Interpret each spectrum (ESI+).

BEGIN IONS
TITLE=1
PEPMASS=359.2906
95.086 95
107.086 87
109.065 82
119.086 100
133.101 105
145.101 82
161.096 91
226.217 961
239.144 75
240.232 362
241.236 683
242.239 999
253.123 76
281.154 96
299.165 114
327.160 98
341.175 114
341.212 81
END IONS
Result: By mass alone: 119.086 C9H11+, 109.065 C7H9O+, 107.086 C8H11+, 95.086 C7H11+. No formula scored well. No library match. Eluted at 9.0 min.

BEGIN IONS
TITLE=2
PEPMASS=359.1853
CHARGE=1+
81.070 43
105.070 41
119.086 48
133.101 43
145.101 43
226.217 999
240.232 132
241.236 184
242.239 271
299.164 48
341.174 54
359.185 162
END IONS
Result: Best ion formula, uncertain: C21H27O5+. Some main peaks are unassigned, so the spectrum may be mixed. Eluted at 9.0 min.

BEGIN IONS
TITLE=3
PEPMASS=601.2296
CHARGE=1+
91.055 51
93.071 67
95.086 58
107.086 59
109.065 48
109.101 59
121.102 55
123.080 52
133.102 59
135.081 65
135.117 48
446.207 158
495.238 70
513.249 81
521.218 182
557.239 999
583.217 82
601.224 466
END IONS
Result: By mass alone: 135.081 C9H11O+, 123.080 C8H11O+, 121.102 C9H13+, 109.101 C8H13+, 107.086 C8H11+, 95.086 C7H11+, 93.071 C7H9+, 91.055 C7H7+. Formula candidates: C31H37O12+, score 0.41. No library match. Eluted at 9.4 min.

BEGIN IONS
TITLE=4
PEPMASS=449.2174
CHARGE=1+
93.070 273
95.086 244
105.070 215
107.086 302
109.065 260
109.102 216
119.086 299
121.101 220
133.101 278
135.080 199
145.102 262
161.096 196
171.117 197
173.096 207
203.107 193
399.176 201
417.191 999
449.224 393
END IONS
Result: Likely formula C24H32O8 ([M+H]+, ion C24H33O8+). Eluted at 9.4 min.
Peaks: 417.191 = C23H29O7+ (CH4O lost); 203.107 = C13H15O2+; 171.117 = C13H15+; 161.096 = C11H13O+; 135.080 = C9H11O+; 121.101 = C9H13+; 119.086 = C9H11+; 109.102 = C8H13+; 109.065 = C7H9O+; 107.086 = C8H11+; 105.070 = C8H9+; 95.086 = C7H11+; 93.070 = C7H9+

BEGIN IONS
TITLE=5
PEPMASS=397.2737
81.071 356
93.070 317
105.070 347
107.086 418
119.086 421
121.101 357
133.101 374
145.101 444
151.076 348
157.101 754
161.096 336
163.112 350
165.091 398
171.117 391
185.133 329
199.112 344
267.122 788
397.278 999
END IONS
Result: By mass alone: 171.117 C13H15+, 121.101 C9H13+, 119.086 C9H11+, 107.086 C8H11+, 105.070 C8H9+, 93.070 C7H9+, 81.071 C6H9+. No formula scored well. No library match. Eluted at 9.3 min.

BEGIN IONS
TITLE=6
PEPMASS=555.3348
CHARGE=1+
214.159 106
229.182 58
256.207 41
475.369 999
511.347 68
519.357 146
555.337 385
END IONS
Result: Losses from the precursor: HPO3 to 475.369. Formula candidates: C33H48ClN2O3+, score 0.08. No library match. Eluted at 9.0 min.

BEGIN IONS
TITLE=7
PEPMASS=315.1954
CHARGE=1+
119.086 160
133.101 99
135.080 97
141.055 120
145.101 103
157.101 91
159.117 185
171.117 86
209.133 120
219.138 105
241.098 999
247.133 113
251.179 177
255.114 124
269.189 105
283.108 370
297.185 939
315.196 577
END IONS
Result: The ion is C20H27O3+. Eluted at 9.1 min.
Peaks: 315.196 = precursor; 297.185 = C20H25O2+ (H2O lost); 251.179 = C19H23+ (CH2O2 + H2O lost); 247.133 = C15H19O3+ (C5H8 lost); 219.138 = C14H19O2+ (C6H8O lost); 209.133 = C16H17+ (C4H10O3 lost); 171.117 = C13H15+ (C7H12O3 lost); 159.117 = C12H15+ (C8H12O3 lost); 141.055 = C7H9O3+ (C13H18 lost); 135.080 = C9H11O+ (C11H16O2 lost); 119.086 = C9H11+ (C11H16O3 lost)

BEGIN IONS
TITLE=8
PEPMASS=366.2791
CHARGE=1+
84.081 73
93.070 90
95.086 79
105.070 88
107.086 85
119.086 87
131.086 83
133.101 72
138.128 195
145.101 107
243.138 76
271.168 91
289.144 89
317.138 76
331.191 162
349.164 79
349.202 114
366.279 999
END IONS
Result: Best ion formula, uncertain: C25H36NO+. A better scan would help confirm this. Eluted at 9.2 min.
Peaks: 366.279 = precursor; 138.128 = C9H16N+; 131.086 = C10H11+; 119.086 = C9H11+; 107.086 = C8H11+; 105.070 = C8H9+; 95.086 = C7H11+; 93.070 = C7H9+; 84.081 = C5H10N+

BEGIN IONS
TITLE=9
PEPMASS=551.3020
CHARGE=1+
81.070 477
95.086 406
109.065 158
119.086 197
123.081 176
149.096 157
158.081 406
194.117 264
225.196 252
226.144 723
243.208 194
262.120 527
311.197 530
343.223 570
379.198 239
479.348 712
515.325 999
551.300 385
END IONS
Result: By mass alone: 149.096 C10H13O+, 123.081 C8H11O+, 119.086 C9H11+, 109.065 C7H9O+, 95.086 C7H11+, 81.070 C6H9+. No formula scored well. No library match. Eluted at 9.4 min.

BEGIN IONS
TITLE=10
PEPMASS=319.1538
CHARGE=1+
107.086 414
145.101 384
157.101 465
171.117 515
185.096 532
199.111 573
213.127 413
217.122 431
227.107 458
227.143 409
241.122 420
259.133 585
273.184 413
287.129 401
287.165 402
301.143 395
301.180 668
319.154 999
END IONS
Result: The ion is C18H23O5+. Eluted at 8.8 min.
Peaks: 319.154 = precursor; 301.143 = C18H21O4+ (H2O lost); 287.129 = C17H19O4+ (CH4O lost); 259.133 = C16H19O3+ (C2H4O2 lost); 241.122 = C16H17O2+ (C2H6O3 lost); 227.143 = C16H19O+ (C2H4O4 lost); 227.107 = C15H15O2+ (C3H8O3 lost); 217.122 = C14H17O2+ (C4H6O3 lost); 213.127 = C15H17O+ (C3H6O4 lost); 199.111 = C14H15O+ (C4H8O4 lost); 185.096 = C13H13O+ (C5H10O4 lost); 171.117 = C13H15+ (C5H8O5 lost); 107.086 = C8H11+

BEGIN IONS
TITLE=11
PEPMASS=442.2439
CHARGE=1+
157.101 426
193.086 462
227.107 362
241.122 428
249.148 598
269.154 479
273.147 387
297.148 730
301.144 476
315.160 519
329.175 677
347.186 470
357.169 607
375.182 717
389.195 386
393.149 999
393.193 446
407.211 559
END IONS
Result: Likely formula C22H32O8 ([M+NH4]+, ion C22H36NO8+). Eluted at 8.9 min.
Peaks: 393.193 = C21H29O7+ (CH7NO lost); 375.182 = C21H27O6+ (CH9NO2 lost); 357.169 = C21H25O5+ (CH11NO3 lost); 347.186 = C20H27O5+ (C2H9NO3 lost); 329.175 = C20H25O4+ (C2H11NO4 lost); 315.160 = C19H23O4+ (C3H13NO4 lost); 249.148 = C15H21O3+ (C7H15NO5 lost); 241.122 = C16H17O2+; 227.107 = C15H15O2+; 193.086 = C11H13O3+
Structure candidates for C22H32O8 [M+NH4]+, most likely first: Nigakilactone h, COC1=CC(C)C2CC3OC(=O)CC4(O)C(C)(O)C(OC)C(O)C(C2(C)C1=O)C34C 18%; none of these 82%

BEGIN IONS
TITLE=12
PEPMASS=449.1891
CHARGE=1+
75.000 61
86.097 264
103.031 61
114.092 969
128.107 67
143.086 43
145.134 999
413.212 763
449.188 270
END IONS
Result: By mass alone: 145.134 C7H17N2O+, 128.107 C7H14NO+, 114.092 C6H12NO+, 86.097 C5H12N+. Often a marker: 86.097 (leucine or isoleucine immonium); isomers are possible. No formula scored well. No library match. Eluted at 9.1 min.

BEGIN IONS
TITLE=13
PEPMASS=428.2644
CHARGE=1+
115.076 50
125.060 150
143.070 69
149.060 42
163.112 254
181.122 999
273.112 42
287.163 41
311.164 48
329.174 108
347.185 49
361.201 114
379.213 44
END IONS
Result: Likely formula C22H34O7 ([M+NH4]+, ion C22H38NO7+). Eluted at 9.2 min.
Peaks: 379.213 = C21H31O6+ (CH7NO lost); 361.201 = C21H29O5+ (CH9NO2 lost); 347.185 = C20H27O5+ (C2H11NO2 lost); 329.174 = C20H25O4+ (C2H13NO3 lost); 311.164 = C20H23O3+ (C2H15NO4 lost); 181.122 = C11H17O2+; 163.112 = C11H15O+; 149.060 = C9H9O2+; 143.070 = C7H11O3+; 125.060 = C7H9O2+; 115.076 = C6H11O2+

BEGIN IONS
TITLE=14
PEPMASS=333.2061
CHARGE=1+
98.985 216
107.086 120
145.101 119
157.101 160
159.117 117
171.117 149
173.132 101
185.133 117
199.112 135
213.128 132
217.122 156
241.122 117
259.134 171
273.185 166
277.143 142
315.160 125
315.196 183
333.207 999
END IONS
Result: The ion is C20H29O4+. Eluted at 9.3 min.
Peaks: 333.207 = precursor; 315.196 = C20H27O3+ (H2O lost); 277.143 = C16H21O4+ (C4H8 lost); 273.185 = C18H25O2+ (C2H4O2 lost); 259.134 = C16H19O3+ (C4H10O lost); 217.122 = C14H17O2+ (C6H12O2 lost); 213.128 = C15H17O+ (C5H12O3 lost); 199.112 = C14H15O+ (C6H14O3 lost); 185.133 = C14H17+ (C6H12O4 lost); 173.132 = C13H17+ (C7H12O4 lost); 171.117 = C13H15+ (C7H14O4 lost); 159.117 = C12H15+ (C8H14O4 lost); 107.086 = C8H11+

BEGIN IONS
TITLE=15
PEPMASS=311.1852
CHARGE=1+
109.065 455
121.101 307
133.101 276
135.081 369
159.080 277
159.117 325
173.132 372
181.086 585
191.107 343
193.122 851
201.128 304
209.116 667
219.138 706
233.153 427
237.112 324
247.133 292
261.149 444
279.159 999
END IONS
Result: Likely formula C17H26O5 ([M+H]+, ion C17H27O5+). Eluted at 9.5 min.
Peaks: 279.159 = C16H23O4+ (CH4O lost); 261.149 = C16H21O3+ (CH6O2 lost); 247.133 = C15H19O3+ (C2H8O2 lost); 237.112 = C13H17O4+ (C4H10O lost); 233.153 = C15H21O2+ (C2H6O3 lost); 219.138 = C14H19O2+ (C3H8O3 lost); 201.128 = C14H17O+ (C3H10O4 lost); 193.122 = C12H17O2+ (C5H10O3 lost); 191.107 = C12H15O2+ (C5H12O3 lost); 181.086 = C10H13O3+ (C7H14O2 lost); 173.132 = C13H17+ (C4H10O5 lost); 159.117 = C12H15+ (C5H12O5 lost); 159.080 = C11H11O+ (C6H16O4 lost); 135.081 = C9H11O+ (C8H16O4 lost); 121.101 = C9H13+ (C8H14O5 lost); 109.065 = C7H9O+

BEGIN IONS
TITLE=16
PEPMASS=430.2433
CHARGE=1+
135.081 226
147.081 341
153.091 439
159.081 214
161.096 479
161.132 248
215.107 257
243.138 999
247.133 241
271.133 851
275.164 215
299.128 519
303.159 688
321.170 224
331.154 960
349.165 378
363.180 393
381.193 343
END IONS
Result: Likely calcium adduct ion: CaC16H39N4O5Na+. Eluted at 9.5 min.

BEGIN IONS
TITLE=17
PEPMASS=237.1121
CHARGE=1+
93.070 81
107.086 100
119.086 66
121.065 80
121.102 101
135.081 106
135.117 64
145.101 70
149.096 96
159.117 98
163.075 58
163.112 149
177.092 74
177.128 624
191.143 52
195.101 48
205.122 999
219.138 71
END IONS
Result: The ion is C13H17O4+. Eluted at 9.2 min.
Peaks: 195.101 = C11H15O3+ (C2H2O lost); 177.092 = C11H13O2+ (C2H4O2 lost); 163.112 = C11H15O+ (C2H2O3 lost); 163.075 = C10H11O2+ (C3H6O2 lost); 159.117 = C12H15+ (CH2O4 lost); 149.096 = C10H13O+ (C3H4O3 lost); 135.117 = C10H15+ (C3H2O4 lost); 135.081 = C9H11O+ (C4H6O3 lost); 121.102 = C9H13+ (C4H4O4 lost); 121.065 = C8H9O+ (C5H8O3 lost); 119.086 = C9H11+ (C4H6O4 lost); 107.086 = C8H11+ (C5H6O4 lost); 93.070 = C7H9+ (C6H8O4 lost)

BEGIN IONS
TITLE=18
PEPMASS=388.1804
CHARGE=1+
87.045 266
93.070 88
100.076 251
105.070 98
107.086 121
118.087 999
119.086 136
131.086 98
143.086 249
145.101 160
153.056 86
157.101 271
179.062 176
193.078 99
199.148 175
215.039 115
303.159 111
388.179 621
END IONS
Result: By mass alone: 143.086 C11H11+, 131.086 C10H11+, 119.086 C9H11+, 118.087 C5H12NO2+, 107.086 C8H11+, 105.070 C8H9+, 100.076 C5H10NO+, 93.070 C7H9+, 87.045 C4H7O2+. Formula candidates: C20H32Cl2NO2+, score 0.15. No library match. Eluted at 9.4 min.

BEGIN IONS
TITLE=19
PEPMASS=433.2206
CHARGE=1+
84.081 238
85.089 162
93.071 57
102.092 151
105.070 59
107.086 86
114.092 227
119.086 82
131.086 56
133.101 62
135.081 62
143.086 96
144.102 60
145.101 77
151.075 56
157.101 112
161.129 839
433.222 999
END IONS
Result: By mass alone: 161.129 C7H17N2O2+, 144.102 C7H14NO2+, 143.086 C11H11+, 135.081 C9H11O+, 131.086 C10H11+, 119.086 C9H11+, 114.092 C6H12NO+, 107.086 C8H11+, 105.070 C8H9+, 102.092 C5H12NO+, 93.071 C7H9+, 84.081 C5H10N+. Often a marker: 84.081 (lysine or pipecolate immonium); isomers are possible. No formula scored well. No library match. Eluted at 9.3 min.

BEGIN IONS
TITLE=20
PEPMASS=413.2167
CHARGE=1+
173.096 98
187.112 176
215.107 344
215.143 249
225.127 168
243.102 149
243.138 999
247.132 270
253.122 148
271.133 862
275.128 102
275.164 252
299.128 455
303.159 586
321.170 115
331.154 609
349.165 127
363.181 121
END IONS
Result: Best ion formula, uncertain: C21H33O8+. Eluted at 9.5 min.
Peaks: 363.181 = C20H27O6+ (CH6O2 lost); 349.165 = C19H25O6+ (C2H8O2 lost); 331.154 = C19H23O5+ (C2H10O3 lost); 321.170 = C18H25O5+ (C3H8O3 lost); 303.159 = C18H23O4+ (C3H10O4 lost); 299.128 = C18H19O4+ (C3H14O4 lost); 275.164 = C17H23O3+ (C4H10O5 lost); 247.132 = C15H19O3+ (C6H14O5 lost); 225.127 = C16H17O+ (C5H16O7 lost); 215.143 = C15H19O+ (C6H14O7 lost); 215.107 = C14H15O2+ (C7H18O6 lost); 187.112 = C13H15O+

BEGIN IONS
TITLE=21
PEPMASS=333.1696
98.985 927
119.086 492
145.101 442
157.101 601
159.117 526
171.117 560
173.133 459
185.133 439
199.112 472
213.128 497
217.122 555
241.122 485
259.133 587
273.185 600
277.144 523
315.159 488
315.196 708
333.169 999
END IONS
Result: The ion is C19H25O5+. Eluted at 9.3 min.
Peaks: 333.169 = precursor; 315.159 = C19H23O4+ (H2O lost); 277.144 = C16H21O4+ (C3H4O lost); 259.133 = C16H19O3+ (C3H6O2 lost); 241.122 = C16H17O2+ (C3H8O3 lost); 217.122 = C14H17O2+ (C5H8O3 lost); 213.128 = C15H17O+ (C4H8O4 lost); 199.112 = C14H15O+ (C5H10O4 lost); 185.133 = C14H17+ (C5H8O5 lost); 173.133 = C13H17+ (C6H8O5 lost); 171.117 = C13H15+ (C6H10O5 lost); 159.117 = C12H15+ (C7H10O5 lost); 119.086 = C9H11+

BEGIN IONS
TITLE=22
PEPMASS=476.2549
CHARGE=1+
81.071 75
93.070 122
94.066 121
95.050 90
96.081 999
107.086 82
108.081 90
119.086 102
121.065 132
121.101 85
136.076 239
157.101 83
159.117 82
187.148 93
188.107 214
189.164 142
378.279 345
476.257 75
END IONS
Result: Losses from the precursor: H3PO4 to 378.279. By mass alone: 159.117 C12H15+, 136.076 C8H10NO+, 121.101 C9H13+, 121.065 C8H9O+, 119.086 C9H11+, 108.081 C7H10N+, 107.086 C8H11+, 96.081 C6H10N+, 95.050 C6H7O+, 94.066 C6H8N+, 93.070 C7H9+, 81.071 C6H9+. Often a marker: 136.076 (tyrosine immonium); isomers are possible. Formula candidates: C26H39NO5P+, score 0.11. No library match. Eluted at 9.5 min.

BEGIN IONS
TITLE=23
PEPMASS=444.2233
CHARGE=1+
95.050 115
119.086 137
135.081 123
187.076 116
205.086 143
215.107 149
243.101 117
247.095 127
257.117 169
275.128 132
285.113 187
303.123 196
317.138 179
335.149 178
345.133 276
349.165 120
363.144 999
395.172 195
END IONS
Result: Likely calcium adduct ion: CaC18H39NO7Na+. Eluted at 8.9 min.

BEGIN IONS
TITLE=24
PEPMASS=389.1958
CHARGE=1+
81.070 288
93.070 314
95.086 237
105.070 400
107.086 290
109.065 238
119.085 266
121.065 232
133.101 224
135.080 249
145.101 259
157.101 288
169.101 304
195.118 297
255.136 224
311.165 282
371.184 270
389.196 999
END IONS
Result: Tentatively Quassin, COC1=C(C)C2CC(=O)OC3CC4C(C)=CC(OC)C(=O)C4(C)C(C1=O)C32C (C22H28O6, [M+H]+). Eluted at 9.0 min.
Peaks: 389.196 = precursor; 311.165 = C20H23O3+ (C2H6O3 lost); 195.118 = C15H15+ (C7H14O6 lost); 169.101 = C13H13+; 135.080 = C9H11O+; 121.065 = C8H9O+; 109.065 = C7H9O+; 107.086 = C8H11+; 105.070 = C8H9+; 95.086 = C7H11+; 93.070 = C7H9+; 81.070 = C6H9+
Structure candidates for C22H28O6 [M+H]+, most likely first: Quassin, COC1=C(C)C2CC(=O)OC3CC4C(C)=CC(OC)C(=O)C4(C)C(C1=O)C32C 61%; COC1=CC(C)C2CC3OC(=O)C=C4C(C)C5OCOC5C(C43C)C2(C)C1=O 7%; COC(=O)C12CCCC3(C(OC)OC1)C1C=C4OC(=O)C=C4C(C)C1CCC23 4%; none of these 28%

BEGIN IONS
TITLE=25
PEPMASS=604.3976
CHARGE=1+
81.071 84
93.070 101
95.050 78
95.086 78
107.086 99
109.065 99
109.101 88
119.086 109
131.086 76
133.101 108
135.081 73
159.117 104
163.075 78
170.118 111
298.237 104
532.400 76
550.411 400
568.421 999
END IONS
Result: Losses from the precursor: HCl to 568.421. By mass alone: 159.117 C12H15+, 135.081 C9H11O+, 131.086 C10H11+, 119.086 C9H11+, 109.101 C8H13+, 109.065 C7H9O+, 107.086 C8H11+, 95.086 C7H11+, 95.050 C6H7O+, 93.070 C7H9+, 81.071 C6H9+. No formula scored well. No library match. Eluted at 9.3 min.

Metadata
Source given for the study: environmental samples
Acquired on: Q Exactive
Preparation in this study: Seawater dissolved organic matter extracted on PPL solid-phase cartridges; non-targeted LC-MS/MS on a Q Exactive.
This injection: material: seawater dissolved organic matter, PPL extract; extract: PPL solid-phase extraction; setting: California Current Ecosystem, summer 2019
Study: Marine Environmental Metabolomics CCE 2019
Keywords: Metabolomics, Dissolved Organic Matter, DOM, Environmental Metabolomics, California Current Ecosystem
